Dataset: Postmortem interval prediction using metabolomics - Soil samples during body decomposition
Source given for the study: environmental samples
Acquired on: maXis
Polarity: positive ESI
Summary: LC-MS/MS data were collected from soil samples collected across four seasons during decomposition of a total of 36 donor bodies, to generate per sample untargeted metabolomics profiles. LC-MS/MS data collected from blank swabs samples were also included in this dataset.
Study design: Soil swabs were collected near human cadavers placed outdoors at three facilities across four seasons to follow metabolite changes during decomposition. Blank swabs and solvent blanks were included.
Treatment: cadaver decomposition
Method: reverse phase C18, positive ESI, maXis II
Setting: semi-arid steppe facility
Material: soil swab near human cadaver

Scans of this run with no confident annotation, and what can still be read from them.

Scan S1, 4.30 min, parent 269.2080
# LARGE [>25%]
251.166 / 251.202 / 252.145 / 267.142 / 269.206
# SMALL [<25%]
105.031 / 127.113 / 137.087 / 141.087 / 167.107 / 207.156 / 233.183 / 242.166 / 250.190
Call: Formula: undetermined. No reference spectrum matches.

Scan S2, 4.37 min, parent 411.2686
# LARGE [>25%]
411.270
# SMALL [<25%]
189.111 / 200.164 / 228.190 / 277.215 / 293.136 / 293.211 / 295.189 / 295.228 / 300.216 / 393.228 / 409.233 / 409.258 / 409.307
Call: Formula: undetermined. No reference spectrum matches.

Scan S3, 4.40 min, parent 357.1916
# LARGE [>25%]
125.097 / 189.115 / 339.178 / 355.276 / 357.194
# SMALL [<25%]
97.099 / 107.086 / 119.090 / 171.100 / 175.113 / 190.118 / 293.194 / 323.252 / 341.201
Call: Formula: undetermined. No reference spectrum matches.
